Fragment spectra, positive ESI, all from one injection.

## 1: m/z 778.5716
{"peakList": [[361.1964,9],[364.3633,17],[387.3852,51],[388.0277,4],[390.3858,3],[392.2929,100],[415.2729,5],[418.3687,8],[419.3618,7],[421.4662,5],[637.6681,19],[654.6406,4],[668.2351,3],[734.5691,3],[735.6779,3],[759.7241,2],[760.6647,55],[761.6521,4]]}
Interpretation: C45H81NO7P+; most likely C45H80NO7P as [M+H]+. No structure assigned. Confidence 0.71. Retention time: 58.1 min.
Peak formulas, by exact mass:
  387.3852 = C27H49N+•
  418.3687 = C27H48NO2+

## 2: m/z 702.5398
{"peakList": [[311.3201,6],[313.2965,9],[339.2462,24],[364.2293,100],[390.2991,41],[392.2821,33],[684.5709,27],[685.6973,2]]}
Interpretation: Best ion formula, uncertain: C39H77NO7P+. This scan alone may not settle the call. Retention time: 58.2 min.

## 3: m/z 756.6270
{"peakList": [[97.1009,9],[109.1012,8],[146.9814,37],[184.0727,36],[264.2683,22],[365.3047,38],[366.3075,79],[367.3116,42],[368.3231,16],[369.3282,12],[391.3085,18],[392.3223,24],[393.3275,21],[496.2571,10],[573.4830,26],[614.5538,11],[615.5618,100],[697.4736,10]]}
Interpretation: Fragments with one fitting formula: 109.1012 C8H13+, 97.1009 C7H13+. Formula: undetermined. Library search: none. Retention time: 58.3 min.

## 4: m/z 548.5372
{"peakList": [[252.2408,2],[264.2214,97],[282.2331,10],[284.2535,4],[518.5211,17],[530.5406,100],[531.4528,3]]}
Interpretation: The ion is C36H70NO2+. This scan alone may not settle the call. Some main peaks are unassigned, so the spectrum may be mixed. Retention time: 58.4 min.

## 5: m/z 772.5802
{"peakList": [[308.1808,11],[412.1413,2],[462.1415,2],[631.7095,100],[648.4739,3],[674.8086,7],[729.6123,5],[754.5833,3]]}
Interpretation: The ion is C43H83NO8P+. This scan alone may not settle the call. Retention time: 58.5 min.

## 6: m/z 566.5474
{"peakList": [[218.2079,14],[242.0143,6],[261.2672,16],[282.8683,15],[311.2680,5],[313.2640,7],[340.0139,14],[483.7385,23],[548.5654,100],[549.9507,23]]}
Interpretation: The ion is C36H72NO3+. This scan alone may not settle the call. Some main peaks are unassigned, so the spectrum may be mixed. Retention time: 58.5 min.

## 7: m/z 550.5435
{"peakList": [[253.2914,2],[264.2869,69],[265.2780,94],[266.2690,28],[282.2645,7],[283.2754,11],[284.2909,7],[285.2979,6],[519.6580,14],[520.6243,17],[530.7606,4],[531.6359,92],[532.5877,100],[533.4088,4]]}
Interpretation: Best ion formula, uncertain: C36H70NO2+. What was isolated is the M+2 isotope of that ion. Retention time: 58.5 min.

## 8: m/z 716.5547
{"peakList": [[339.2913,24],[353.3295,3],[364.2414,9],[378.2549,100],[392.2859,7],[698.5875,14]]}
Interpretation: Best ion formula, uncertain: C40H79NO7P+. Confidence 0.64. Retention time: 58.7 min.
Peak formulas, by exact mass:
  339.2913 = C24H37N+•

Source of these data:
Source: Mus musculus
Instrument: LTQ Orbitrap Velos
Preparation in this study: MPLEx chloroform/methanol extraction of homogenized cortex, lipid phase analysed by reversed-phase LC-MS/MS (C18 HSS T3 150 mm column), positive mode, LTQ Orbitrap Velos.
Strain: C57BL/6J
Time: 6 days
Material: brain cortex
Method: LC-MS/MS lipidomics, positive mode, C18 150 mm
Extract: MPLEx chloroform/methanol, lipid phase
Treatment: wild-type West Nile virus
Title: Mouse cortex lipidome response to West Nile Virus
